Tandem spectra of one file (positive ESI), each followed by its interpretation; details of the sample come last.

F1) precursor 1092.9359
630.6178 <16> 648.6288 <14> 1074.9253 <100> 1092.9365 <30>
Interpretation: Likely formula C66H125NO10 ([M+H]+, ion C66H126NO10+). Class: Sphingolipids. tR 10.0 min.
Annotated peaks: m/z 630.6178 C42H80NO2+; m/z 648.6288 C42H82NO3+; m/z 1074.9253 C66H124NO9+ loss of H2O; m/z 1092.9365 precursor
Candidates for C66H125NO10 [M+H]+, with the chance of each: CCCCCCC=CCCCCCCCCCC(=O)OC1C(OCC(NC(=O)C(O)CCCCCCCCCCCCCCCCCCCCCC)C(O)C=CCCCCCCCCCCCCC)OC(CO)C(O)C1O: 15%; something else: 85%

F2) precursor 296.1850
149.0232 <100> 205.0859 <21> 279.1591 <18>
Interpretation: [M+NH4]+ of C16H22O4; probably Dibutyl phthalate, CCCCOC(=O)c1ccccc1C(=O)OCCCC or a near isomer. tR 10.3 min.
Annotated peaks: m/z 149.0232 C8H5O3+; m/z 279.1591 C16H23O4+ loss of NH3
Candidates for C16H22O4 [M+NH4]+, with the chance of each: Dibutyl phthalate, CCCCOC(=O)c1ccccc1C(=O)OCCCC: 45%; Diisobutyl phthalate, CC(C)COC(=O)c1ccccc1C(=O)OCC(C)C: 3%; something else: 52%

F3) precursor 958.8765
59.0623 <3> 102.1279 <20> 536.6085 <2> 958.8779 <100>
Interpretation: Tentative composition C61H116NO6+. tR 10.4 min.

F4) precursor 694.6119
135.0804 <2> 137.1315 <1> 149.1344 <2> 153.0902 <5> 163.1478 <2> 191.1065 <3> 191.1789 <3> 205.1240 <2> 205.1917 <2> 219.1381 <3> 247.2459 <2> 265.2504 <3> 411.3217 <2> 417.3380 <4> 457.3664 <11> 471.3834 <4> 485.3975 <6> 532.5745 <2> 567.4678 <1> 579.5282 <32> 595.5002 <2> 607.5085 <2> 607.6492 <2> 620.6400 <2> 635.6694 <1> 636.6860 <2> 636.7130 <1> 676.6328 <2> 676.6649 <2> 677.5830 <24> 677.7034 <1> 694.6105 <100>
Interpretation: Losses from the precursor: NH3 to 677.5830. Fragments with one fitting formula: 163.1478 C12H19+. No confident formula. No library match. tR 10.1 min.

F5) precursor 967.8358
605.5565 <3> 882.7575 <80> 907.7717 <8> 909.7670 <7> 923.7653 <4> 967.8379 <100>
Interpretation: Tentative composition C61H111N2O6+. This ion alone may not settle the call. tR 10.5 min.
Annotated peaks: m/z 882.7575 C56H100NO6+ loss of C5H11N; m/z 907.7717 C59H103O6+ loss of C2H8N2; m/z 909.7670 C57H101N2O6+ loss of C4H10; m/z 967.8379 precursor

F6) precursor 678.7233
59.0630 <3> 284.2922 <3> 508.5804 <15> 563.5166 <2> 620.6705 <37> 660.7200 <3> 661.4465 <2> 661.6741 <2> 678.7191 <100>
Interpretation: Reads as inorganic or metal-containing ion. tR 10.0 min.

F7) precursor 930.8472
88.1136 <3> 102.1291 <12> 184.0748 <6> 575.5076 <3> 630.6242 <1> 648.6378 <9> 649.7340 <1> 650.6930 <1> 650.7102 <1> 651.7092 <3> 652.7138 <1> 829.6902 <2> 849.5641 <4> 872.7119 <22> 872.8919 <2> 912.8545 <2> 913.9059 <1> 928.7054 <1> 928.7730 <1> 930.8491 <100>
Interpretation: Tentative composition C59H112NO6+. tR 10.2 min.

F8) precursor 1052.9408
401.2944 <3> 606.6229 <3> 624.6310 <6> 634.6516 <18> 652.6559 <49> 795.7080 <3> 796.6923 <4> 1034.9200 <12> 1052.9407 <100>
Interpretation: Tentative composition C64H124NO9+. The selected precursor is its M+2 isotope peak. tR 10.2 min.

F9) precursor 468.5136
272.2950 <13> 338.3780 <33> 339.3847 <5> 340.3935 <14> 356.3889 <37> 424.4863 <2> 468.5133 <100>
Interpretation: Likely formula C31H66NO ([M]+, ion C31H66NO+). tR 10.0 min.
Annotated peaks: m/z 272.2950 C17H38NO+; m/z 338.3780 C23H48N+; m/z 340.3935 C23H50N+; m/z 356.3889 C23H50NO+; m/z 424.4863 C29H62N+ loss of C2H4O; m/z 468.5133 precursor

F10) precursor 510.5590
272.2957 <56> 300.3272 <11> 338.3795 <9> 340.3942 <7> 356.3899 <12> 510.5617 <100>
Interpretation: Likely formula C34H72NO ([M]+, ion C34H72NO+). tR 10.4 min.
Annotated peaks: m/z 272.2957 C17H38NO+; m/z 300.3272 C19H42NO+; m/z 338.3795 C23H48N+; m/z 340.3942 C23H50N+; m/z 356.3899 C23H50NO+; m/z 510.5617 precursor
Candidates for C34H72NO [M]+, with the chance of each: CCCCCCCCCCCCCCCCC[N+](CCO)(CCCC)CCCCCCCCCCC (in silico): 14%; something else: 86%

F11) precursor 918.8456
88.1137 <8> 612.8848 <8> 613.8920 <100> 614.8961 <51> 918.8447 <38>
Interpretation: Tentative composition C58H112NO6+. A better scan would help confirm this. Some main peaks are unassigned, so the spectrum may be mixed. tR 10.4 min.

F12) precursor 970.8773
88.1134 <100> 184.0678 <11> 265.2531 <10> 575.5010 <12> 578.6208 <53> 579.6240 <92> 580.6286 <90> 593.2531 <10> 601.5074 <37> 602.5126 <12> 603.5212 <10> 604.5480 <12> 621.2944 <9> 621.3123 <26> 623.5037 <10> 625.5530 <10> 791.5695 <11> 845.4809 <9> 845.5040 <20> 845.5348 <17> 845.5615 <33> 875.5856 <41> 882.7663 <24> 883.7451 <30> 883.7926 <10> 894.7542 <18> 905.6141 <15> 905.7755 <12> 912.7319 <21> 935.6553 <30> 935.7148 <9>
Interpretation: Tentative composition C62H116NO6+. tR 10.5 min.

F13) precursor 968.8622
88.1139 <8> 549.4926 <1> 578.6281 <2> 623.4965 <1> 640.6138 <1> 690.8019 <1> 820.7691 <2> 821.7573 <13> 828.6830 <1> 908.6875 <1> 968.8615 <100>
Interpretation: Tentative composition C62H114NO6+. tR 10.3 min.

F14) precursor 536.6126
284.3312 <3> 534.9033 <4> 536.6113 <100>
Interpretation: Likely formula C37H78N ([M]+, ion C37H78N+). tR 10.5 min.

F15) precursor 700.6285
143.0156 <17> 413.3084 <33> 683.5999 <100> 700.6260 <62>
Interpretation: Tentatively octadecyl 3-(3-octadecoxy-3-oxopropyl)sulfanylpropanoate, CCCCCCCCCCCCCCCCCCOC(=O)CCSCCC(=O)OCCCCCCCCCCCCCCCCCC or a related isomer (C42H82O4S, [M+NH4]+). tR 10.0 min.
Annotated peaks: m/z 143.0156 C6H7O2S+; m/z 683.5999 C42H83O4S+ loss of NH3; m/z 700.6260 precursor
Candidates for C42H82O4S [M+NH4]+, with the chance of each: octadecyl 3-(3-octadecoxy-3-oxopropyl)sulfanylpropanoate, CCCCCCCCCCCCCCCCCCOC(=O)CCSCCC(=O)OCCCCCCCCCCCCCCCCCC: 52%; CC(C)CCCCCCCCCCCCCCCOC(=O)CCSCCC(=O)OCCCCCCCCCCCCCCCC(C)C: 11%; something else: 37%

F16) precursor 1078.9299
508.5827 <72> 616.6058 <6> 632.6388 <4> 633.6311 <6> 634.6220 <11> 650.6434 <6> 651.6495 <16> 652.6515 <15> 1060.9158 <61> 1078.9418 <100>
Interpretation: Likely formula C65H123NO10 ([M+H]+, ion C65H124NO10+). A better scan would help confirm this. tR 10.0 min.
Annotated peaks: m/z 508.5827 C35H74N+; m/z 616.6058 C41H78NO2+; m/z 650.6434 C42H84NO3+; m/z 652.6515 C46H84O+•; m/z 1060.9158 C65H122NO9+ loss of H2O
Candidates for C65H123NO10 [M+H]+, with the chance of each: CCCCCCC=CCCCCCCCCCC(=O)OC1C(OCC(NC(=O)C(O)CCCCCCCCCCCCCCCCCCCCCC)C(O)C=CCCCCCCCCCCCC)OC(CO)C(O)C1O: 18%; something else: 82%

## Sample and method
Species: Mus musculus
Study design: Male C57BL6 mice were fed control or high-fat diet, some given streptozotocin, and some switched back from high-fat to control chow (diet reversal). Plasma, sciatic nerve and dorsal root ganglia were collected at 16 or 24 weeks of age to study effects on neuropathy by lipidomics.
This injection: material: dorsal root ganglia; time: 24 weeks of age; strain: C57BL/6; treatment: control diet
Dataset: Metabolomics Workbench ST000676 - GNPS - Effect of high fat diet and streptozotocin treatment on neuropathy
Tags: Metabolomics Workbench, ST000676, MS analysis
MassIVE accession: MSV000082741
